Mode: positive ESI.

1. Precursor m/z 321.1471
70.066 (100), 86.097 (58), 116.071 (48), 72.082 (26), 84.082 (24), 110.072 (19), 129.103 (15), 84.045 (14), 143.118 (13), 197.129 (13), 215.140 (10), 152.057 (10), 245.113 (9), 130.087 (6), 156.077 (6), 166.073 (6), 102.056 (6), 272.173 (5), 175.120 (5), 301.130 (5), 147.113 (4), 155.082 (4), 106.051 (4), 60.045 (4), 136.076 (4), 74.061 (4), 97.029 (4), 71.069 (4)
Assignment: Low-mass fragments fit 129.103 C6H13N2O+, 116.071 C5H10NO2+, 110.072 C5H8N3+, 102.056 C4H8NO2+, 86.097 C5H12N+, 84.082 C5H10N+, 84.045 C4H6NO+, 72.082 C4H10N+, 70.066 C4H8N+. Often a marker: 110.072 (histidine immonium), 86.097 (leucine or isoleucine immonium), 84.082 (lysine or pipecolate immonium); isomers are possible. Formula: undetermined. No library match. Retention time: 443 s.

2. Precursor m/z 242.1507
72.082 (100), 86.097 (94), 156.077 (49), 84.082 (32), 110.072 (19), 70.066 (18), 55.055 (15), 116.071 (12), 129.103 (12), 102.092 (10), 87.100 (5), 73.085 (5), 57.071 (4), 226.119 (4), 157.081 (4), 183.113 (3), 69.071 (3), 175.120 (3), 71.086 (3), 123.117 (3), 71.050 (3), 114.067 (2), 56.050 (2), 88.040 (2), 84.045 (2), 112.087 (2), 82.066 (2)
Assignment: Best ion formula, uncertain: C11H20N3O3+. Retention time: 451 s.
Annotated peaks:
55.055 C4H7+
57.071 C4H9+
70.066 C4H8N+
72.082 C4H10N+
84.082 C5H10N+
86.097 C5H12N+
102.092 C5H12NO+
110.072 C5H8N3+
116.071 C5H10NO2+
129.103 C6H13N2O+
156.077 C6H10N3O2+ (C5H10O lost)

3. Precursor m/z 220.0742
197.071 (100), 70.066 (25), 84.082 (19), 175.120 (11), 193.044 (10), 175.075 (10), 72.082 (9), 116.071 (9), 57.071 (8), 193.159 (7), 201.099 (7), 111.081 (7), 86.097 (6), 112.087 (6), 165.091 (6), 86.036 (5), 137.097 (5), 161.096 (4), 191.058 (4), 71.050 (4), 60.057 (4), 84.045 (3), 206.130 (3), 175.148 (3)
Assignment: Low-mass fragments fit 116.071 C5H10NO2+, 112.087 C5H10N3+, 111.081 C7H11O+, 86.097 C5H12N+, 84.082 C5H10N+, 72.082 C4H10N+, 70.066 C4H8N+, 57.071 C4H9+. Often a marker: 84.082 (lysine or pipecolate immonium), 70.066 (proline immonium); isomers are possible. Formula: undetermined. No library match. Retention time: 444 s.

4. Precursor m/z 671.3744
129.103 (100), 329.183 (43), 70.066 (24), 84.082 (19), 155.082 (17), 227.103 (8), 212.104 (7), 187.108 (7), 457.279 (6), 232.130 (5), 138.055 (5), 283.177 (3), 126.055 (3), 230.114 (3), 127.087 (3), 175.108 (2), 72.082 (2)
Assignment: Low-mass fragments fit 84.082 C5H10N+, 70.066 C4H8N+. Often a marker: 84.082 (lysine or pipecolate immonium), 70.066 (proline immonium); isomers are possible. Formula: undetermined. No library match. Retention time: 461 s.

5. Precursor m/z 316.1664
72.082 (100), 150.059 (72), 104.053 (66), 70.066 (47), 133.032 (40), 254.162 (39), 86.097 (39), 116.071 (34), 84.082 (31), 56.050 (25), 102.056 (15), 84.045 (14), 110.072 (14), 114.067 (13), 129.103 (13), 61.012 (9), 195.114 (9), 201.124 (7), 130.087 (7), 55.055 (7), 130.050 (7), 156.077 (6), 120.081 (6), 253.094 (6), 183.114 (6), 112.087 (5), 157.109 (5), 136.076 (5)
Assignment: Low-mass fragments fit 157.109 C6H13N4O+, 156.077 C6H10N3O2+, 130.050 C5H8NO3+, 129.103 C6H13N2O+, 120.081 C8H10N+, 116.071 C5H10NO2+, 114.067 C4H8N3O+, 112.087 C5H10N3+, 110.072 C5H8N3+, 102.056 C4H8NO2+, 86.097 C5H12N+, 84.082 C5H10N+, 84.045 C4H6NO+, 72.082 C4H10N+, 70.066 C4H8N+, 56.050 C3H6N+, 55.055 C4H7+. Often a marker: 86.097 (leucine or isoleucine immonium), 84.082 (lysine or pipecolate immonium), 70.066 (proline immonium); isomers are possible. Formula: undetermined. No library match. Retention time: 452 s.

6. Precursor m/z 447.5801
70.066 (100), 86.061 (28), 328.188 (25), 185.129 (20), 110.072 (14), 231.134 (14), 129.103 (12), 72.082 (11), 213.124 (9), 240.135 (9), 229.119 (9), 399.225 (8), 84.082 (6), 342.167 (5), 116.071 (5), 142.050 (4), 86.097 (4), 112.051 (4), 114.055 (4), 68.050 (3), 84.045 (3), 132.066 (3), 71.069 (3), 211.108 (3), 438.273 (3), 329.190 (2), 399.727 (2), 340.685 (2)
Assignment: Low-mass fragments fit 110.072 C5H8N3+, 86.061 C4H8NO+, 84.082 C5H10N+, 72.082 C4H10N+, 70.066 C4H8N+. Often a marker: 70.066 (proline immonium); isomers are possible. Formula: undetermined. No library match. Retention time: 452 s.

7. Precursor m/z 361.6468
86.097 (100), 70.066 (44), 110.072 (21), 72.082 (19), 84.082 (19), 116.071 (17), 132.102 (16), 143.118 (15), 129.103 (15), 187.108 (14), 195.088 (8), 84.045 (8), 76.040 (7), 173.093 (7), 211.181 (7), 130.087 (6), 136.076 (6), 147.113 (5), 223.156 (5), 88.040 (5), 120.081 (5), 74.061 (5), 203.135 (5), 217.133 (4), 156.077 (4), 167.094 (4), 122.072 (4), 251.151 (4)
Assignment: Low-mass fragments fit 147.113 C6H15N2O2+, 120.081 C8H10N+, 116.071 C5H10NO2+, 110.072 C5H8N3+, 88.040 C3H6NO2+, 86.097 C5H12N+, 84.082 C5H10N+, 84.045 C4H6NO+, 76.040 C2H6NO2+, 72.082 C4H10N+, 70.066 C4H8N+. Often a marker: 110.072 (histidine immonium), 86.097 (leucine or isoleucine immonium), 84.082 (lysine or pipecolate immonium); isomers are possible. Formula: undetermined. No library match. Retention time: 461 s.

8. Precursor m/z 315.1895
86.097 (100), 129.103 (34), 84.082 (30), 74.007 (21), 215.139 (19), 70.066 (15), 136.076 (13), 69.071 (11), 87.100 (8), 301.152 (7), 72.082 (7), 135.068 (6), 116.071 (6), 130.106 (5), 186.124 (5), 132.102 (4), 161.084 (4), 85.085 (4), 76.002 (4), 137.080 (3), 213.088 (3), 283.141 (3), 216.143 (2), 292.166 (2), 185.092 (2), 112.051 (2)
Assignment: Low-mass fragments fit 116.071 C5H10NO2+, 86.097 C5H12N+, 84.082 C5H10N+, 72.082 C4H10N+, 70.066 C4H8N+, 69.071 C5H9+. Often a marker: 86.097 (leucine or isoleucine immonium), 84.082 (lysine or pipecolate immonium); isomers are possible. Formula: undetermined. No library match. Retention time: 447 s.

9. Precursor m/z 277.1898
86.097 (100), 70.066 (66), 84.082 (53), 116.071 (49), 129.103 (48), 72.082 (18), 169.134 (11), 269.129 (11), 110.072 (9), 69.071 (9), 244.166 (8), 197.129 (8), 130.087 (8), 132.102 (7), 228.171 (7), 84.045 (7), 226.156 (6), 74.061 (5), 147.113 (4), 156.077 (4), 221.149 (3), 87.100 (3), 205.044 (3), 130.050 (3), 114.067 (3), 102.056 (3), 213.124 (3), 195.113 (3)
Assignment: Low-mass fragments fit 116.071 C5H10NO2+, 86.097 C5H12N+, 84.082 C5H10N+, 84.045 C4H6NO+, 74.061 C3H8NO+, 72.082 C4H10N+, 70.066 C4H8N+, 69.071 C5H9+. Often a marker: 86.097 (leucine or isoleucine immonium), 84.082 (lysine or pipecolate immonium), 70.066 (proline immonium); isomers are possible. Formula: undetermined. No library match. Retention time: 464 s.

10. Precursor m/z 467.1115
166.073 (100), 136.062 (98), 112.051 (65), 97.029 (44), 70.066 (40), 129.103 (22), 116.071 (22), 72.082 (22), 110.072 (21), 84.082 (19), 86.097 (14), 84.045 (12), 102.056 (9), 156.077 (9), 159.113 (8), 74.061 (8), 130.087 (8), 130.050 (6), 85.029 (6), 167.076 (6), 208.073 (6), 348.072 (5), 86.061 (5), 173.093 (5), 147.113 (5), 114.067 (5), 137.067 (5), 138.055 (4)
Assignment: Low-mass fragments fit 156.077 C6H10N3O2+, 130.050 C5H8NO3+, 129.103 C6H13N2O+, 116.071 C5H10NO2+, 112.051 C4H6N3O+, 110.072 C5H8N3+, 102.056 C4H8NO2+, 97.029 C5H5O2+, 86.097 C5H12N+, 86.061 C4H8NO+, 85.029 C4H5O2+, 84.082 C5H10N+, 84.045 C4H6NO+, 74.061 C3H8NO+, 72.082 C4H10N+, 70.066 C4H8N+. Often a marker: 110.072 (histidine immonium), 84.082 (lysine or pipecolate immonium), 70.066 (proline immonium); isomers are possible. Formula: undetermined. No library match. Retention time: 431 s.

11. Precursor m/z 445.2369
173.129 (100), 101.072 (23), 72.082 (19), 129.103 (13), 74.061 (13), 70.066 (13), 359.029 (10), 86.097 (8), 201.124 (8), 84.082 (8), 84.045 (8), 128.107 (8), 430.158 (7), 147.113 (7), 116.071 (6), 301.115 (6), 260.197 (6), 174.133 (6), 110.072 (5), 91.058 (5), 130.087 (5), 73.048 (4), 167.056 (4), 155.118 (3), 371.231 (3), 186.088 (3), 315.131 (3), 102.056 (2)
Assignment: Low-mass fragments fit 147.113 C6H15N2O2+, 116.071 C5H10NO2+, 110.072 C5H8N3+, 101.072 C4H9N2O+, 86.097 C5H12N+, 84.082 C5H10N+, 84.045 C4H6NO+, 74.061 C3H8NO+, 72.082 C4H10N+, 70.066 C4H8N+. Tentative formulas, best first: C21H37N2O6S+ (score 0.11, explains 81%). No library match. Retention time: 438 s.

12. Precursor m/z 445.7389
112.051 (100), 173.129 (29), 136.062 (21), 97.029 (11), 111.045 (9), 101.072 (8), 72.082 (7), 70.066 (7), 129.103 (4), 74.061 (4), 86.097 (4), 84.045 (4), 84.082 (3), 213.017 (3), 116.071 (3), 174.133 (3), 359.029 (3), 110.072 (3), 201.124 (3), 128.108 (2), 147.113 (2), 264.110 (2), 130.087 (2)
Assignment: Low-mass fragments fit 112.051 C4H6N3O+, 111.045 C6H7O2+, 101.072 C4H9N2O+, 97.029 C5H5O2+, 72.082 C4H10N+, 70.066 C4H8N+. Formula: undetermined. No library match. Retention time: 439 s.

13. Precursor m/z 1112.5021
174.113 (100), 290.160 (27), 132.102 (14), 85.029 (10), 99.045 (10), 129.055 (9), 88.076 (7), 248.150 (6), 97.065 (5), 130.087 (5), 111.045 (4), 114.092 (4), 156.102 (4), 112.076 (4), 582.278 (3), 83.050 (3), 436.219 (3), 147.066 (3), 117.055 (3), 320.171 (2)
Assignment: Low-mass fragments fit 99.045 C5H7O2+, 88.076 C4H10NO+, 85.029 C4H5O2+. Formula: undetermined. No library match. Retention time: 438 s.

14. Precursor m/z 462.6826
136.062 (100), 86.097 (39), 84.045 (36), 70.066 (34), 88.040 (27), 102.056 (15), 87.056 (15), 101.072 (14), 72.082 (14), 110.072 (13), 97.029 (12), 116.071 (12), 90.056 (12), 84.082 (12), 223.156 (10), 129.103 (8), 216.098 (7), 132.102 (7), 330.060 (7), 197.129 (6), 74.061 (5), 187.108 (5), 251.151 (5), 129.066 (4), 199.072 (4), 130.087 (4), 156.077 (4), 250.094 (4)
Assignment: Low-mass fragments fit 116.071 C5H10NO2+, 110.072 C5H8N3+, 102.056 C4H8NO2+, 101.072 C4H9N2O+, 97.029 C5H5O2+, 90.056 C3H8NO2+, 88.040 C3H6NO2+, 87.056 C3H7N2O+, 86.097 C5H12N+, 84.082 C5H10N+, 84.045 C4H6NO+, 74.061 C3H8NO+, 72.082 C4H10N+, 70.066 C4H8N+. Often a marker: 86.097 (leucine or isoleucine immonium), 84.045 (glutamate or glutamine fragment), 70.066 (proline immonium); isomers are possible. Formula: undetermined. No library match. Retention time: 456 s.

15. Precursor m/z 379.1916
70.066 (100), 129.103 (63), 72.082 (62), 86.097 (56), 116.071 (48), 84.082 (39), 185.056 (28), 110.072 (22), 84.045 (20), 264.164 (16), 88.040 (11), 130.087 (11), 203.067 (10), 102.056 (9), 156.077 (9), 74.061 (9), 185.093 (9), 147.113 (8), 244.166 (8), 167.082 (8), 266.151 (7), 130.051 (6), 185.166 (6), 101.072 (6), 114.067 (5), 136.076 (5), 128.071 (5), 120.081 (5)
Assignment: Low-mass fragments fit 156.077 C6H10N3O2+, 147.113 C6H15N2O2+, 130.051 C5H8NO3+, 129.103 C6H13N2O+, 120.081 C8H10N+, 116.071 C5H10NO2+, 114.067 C4H8N3O+, 110.072 C5H8N3+, 102.056 C4H8NO2+, 101.072 C4H9N2O+, 88.040 C3H6NO2+, 86.097 C5H12N+, 84.082 C5H10N+, 84.045 C4H6NO+, 74.061 C3H8NO+, 72.082 C4H10N+, 70.066 C4H8N+. Often a marker: 110.072 (histidine immonium), 86.097 (leucine or isoleucine immonium), 84.082 (lysine or pipecolate immonium); isomers are possible. Formula: undetermined. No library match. Retention time: 453 s.

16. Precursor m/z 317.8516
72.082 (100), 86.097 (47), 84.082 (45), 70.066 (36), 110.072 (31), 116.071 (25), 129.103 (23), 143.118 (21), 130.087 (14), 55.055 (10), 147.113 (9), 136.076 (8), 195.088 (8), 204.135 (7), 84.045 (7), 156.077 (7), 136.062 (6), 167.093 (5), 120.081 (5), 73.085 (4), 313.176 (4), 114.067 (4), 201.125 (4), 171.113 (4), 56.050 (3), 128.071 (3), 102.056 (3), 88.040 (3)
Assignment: Low-mass fragments fit 116.071 C5H10NO2+, 110.072 C5H8N3+, 86.097 C5H12N+, 84.082 C5H10N+, 84.045 C4H6NO+, 72.082 C4H10N+, 70.066 C4H8N+, 55.055 C4H7+. Often a marker: 110.072 (histidine immonium), 86.097 (leucine or isoleucine immonium), 84.082 (lysine or pipecolate immonium); isomers are possible. Formula: undetermined. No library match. Retention time: 455 s.

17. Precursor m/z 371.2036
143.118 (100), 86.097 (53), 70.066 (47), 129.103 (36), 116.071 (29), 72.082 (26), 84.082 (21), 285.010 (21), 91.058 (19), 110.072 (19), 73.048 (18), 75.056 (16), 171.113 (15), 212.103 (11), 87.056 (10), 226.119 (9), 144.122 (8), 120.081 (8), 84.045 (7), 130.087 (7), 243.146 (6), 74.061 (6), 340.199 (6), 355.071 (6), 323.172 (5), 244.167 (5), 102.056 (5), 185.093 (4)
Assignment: Low-mass fragments fit 120.081 C8H10N+, 116.071 C5H10NO2+, 110.072 C5H8N3+, 87.056 C3H7N2O+, 86.097 C5H12N+, 84.082 C5H10N+, 84.045 C4H6NO+, 75.056 C2H7N2O+, 74.061 C3H8NO+, 72.082 C4H10N+, 70.066 C4H8N+. Often a marker: 110.072 (histidine immonium), 86.097 (leucine or isoleucine immonium), 84.082 (lysine or pipecolate immonium); isomers are possible. Formula: undetermined. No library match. Retention time: 444 s.

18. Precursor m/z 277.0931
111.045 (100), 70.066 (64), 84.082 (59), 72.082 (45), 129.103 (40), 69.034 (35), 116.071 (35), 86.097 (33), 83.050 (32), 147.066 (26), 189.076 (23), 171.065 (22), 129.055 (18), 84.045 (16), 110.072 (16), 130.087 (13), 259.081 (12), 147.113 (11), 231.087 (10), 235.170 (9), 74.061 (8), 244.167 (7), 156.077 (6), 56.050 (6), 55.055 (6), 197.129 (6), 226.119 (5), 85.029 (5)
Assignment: Low-mass fragments fit 156.077 C6H10N3O2+, 147.113 C6H15N2O2+, 129.055 C6H9O3+, 116.071 C5H10NO2+, 111.045 C6H7O2+, 110.072 C5H8N3+, 86.097 C5H12N+, 85.029 C4H5O2+, 84.082 C5H10N+, 84.045 C4H6NO+, 83.050 C5H7O+, 74.061 C3H8NO+, 72.082 C4H10N+, 70.066 C4H8N+, 69.034 C4H5O+, 56.050 C3H6N+, 55.055 C4H7+. Often a marker: 110.072 (histidine immonium), 86.097 (leucine or isoleucine immonium), 84.082 (lysine or pipecolate immonium); isomers are possible. Tentative formulas, best first: C12H13N4O4+ (score 0.25, explains 83%). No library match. Retention time: 434 s.

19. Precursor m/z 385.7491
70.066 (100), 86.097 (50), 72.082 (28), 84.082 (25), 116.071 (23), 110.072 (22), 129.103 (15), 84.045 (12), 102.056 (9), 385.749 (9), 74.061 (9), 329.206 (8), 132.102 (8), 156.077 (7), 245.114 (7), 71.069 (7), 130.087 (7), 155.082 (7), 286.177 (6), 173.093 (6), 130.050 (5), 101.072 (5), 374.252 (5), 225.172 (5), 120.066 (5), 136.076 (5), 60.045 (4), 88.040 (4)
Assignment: Low-mass fragments fit 173.093 C7H13N2O3+, 156.077 C6H10N3O2+, 132.102 C6H14NO2+, 130.087 C6H12NO2+, 130.050 C5H8NO3+, 129.103 C6H13N2O+, 116.071 C5H10NO2+, 110.072 C5H8N3+, 102.056 C4H8NO2+, 86.097 C5H12N+, 84.082 C5H10N+, 84.045 C4H6NO+, 74.061 C3H8NO+, 72.082 C4H10N+, 70.066 C4H8N+. Often a marker: 110.072 (histidine immonium), 86.097 (leucine or isoleucine immonium), 84.082 (lysine or pipecolate immonium); isomers are possible. Formula: undetermined. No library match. Retention time: 454 s.

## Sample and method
Species: Mus musculus
MS platform: Q-Exactive
Study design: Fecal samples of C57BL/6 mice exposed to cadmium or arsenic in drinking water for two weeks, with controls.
Material: feces
Strain: C57BL/6
Method: nanoLC Q-Exactive positive DDA
Medium: drinking water
Time: 2 weeks exposure
Study: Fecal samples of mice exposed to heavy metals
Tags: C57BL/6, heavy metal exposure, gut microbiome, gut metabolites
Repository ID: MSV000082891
